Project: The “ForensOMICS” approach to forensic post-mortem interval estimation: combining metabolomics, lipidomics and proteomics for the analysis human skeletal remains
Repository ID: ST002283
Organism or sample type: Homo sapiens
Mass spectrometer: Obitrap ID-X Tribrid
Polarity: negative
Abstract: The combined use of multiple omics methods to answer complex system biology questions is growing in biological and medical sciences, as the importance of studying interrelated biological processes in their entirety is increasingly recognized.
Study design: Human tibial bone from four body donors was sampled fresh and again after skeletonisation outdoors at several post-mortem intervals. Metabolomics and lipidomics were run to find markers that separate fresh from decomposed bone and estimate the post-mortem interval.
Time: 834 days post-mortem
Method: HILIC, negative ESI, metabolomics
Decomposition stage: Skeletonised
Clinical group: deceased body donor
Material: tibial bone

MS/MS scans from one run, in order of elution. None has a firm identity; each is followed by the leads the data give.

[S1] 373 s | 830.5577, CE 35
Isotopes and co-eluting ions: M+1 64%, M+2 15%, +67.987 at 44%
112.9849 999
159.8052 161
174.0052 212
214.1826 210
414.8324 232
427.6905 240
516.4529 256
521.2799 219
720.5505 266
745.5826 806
Best ion formula, uncertain: C42H81NNaO13-. Another ion of the same compound would help confirm this.
Peak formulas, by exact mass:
- 112.9849 C2H2NaO4-
- 174.0052 C5H4NO6-

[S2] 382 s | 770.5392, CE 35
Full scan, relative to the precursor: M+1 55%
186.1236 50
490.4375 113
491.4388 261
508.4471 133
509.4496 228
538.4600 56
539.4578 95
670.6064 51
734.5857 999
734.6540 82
Best ion formula, uncertain: C42H76NO11-. Another ion of the same compound would help confirm this.

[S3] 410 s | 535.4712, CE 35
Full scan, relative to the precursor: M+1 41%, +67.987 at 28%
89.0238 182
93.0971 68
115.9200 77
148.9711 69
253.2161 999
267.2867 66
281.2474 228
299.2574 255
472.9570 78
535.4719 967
Best ion formula, uncertain: C34H63O4-. This scan alone may not settle the call.
Peak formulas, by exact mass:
- 89.0238 C3H5O3-
- 253.2161 C16H29O2-
- 281.2474 C18H33O2-
- 299.2574 C18H35O3-
- 535.4719 precursor

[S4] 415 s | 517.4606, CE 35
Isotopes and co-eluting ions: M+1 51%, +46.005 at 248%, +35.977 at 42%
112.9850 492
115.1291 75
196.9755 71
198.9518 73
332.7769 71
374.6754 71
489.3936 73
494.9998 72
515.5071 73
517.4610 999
Composition C34H61O3-; not identified further. Another ion of the same compound would help confirm this.

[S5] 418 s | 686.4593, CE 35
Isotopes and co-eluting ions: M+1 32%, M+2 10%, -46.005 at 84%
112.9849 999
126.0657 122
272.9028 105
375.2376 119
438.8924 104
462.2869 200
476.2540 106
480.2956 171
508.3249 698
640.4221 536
Best ion formula, uncertain: C38H65NNaO8-. Another ion of the same compound would help confirm this.
Peak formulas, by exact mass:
- 112.9849 C2H2NaO4-
- 462.2869 C26H40NO6-
- 640.4221 C36H59NNaO7- loss of C2H6O

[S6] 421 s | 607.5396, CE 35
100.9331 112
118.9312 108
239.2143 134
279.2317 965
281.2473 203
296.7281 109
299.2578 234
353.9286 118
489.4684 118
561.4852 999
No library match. Tentative formulas, best first: C37H71N2O4- 0.62. Assuming C37H71N2O4-: main product ions: 561.4852 C36H65O4-, 489.4684 C33H61O2-, 299.2578 C18H35O3-, 281.2473 C18H33O2-, 279.2317 C18H31O2-, 239.2143 C14H27N2O-. The spectrum may be mixed.

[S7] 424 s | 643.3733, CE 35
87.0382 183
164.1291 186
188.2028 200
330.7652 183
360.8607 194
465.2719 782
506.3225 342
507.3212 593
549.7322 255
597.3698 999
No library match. Tentative formulas, best first: C39H51N2O6- 0.28. Neutral losses: CH2O2 to 597.3698. The spectrum may be mixed.

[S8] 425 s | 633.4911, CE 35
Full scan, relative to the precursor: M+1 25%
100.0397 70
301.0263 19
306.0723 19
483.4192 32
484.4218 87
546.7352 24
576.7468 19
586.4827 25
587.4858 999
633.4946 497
Composition C38H66NO6-; not identified further. What was isolated is the M+1 isotope of that ion.

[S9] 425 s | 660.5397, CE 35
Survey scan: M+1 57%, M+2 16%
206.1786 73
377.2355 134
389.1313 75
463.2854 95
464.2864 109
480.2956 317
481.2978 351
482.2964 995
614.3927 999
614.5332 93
Composition C37H74NO8-; not identified further. Another ion of the same compound would help confirm this. Some main peaks are unassigned, so the spectrum may be mixed.

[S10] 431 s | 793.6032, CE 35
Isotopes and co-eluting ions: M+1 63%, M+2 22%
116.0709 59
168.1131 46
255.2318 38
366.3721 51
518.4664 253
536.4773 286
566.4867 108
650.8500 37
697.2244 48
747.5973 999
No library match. No formula scored well. Neutral losses: CH2O2 to 747.5973.

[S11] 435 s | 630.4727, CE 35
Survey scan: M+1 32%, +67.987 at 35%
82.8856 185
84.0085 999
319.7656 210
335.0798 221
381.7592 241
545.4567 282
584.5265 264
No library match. Tentative formulas, best first: C38H64NO6- 0.24.

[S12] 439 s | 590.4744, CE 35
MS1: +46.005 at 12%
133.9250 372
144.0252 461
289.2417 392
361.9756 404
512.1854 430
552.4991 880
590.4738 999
Composition C34H65NNaO5-; not identified further. Another ion of the same compound would help confirm this. Some main peaks are unassigned, so the spectrum may be mixed.

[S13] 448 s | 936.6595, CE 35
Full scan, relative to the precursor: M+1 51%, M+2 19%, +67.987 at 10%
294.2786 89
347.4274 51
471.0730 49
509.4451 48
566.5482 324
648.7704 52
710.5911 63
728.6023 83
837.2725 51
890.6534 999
Best ion formula, uncertain: C53H93NO10P-. What was isolated is the M+2 isotope of that ion.

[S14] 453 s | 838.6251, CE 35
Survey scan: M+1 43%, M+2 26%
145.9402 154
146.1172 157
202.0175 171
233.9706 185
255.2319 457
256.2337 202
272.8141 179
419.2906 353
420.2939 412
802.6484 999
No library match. No formula scored well. Neutral losses: HCl to 802.6484.

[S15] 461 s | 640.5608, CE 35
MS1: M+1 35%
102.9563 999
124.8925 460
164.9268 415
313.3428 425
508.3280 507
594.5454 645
Reads as inorganic or metal-containing ion.
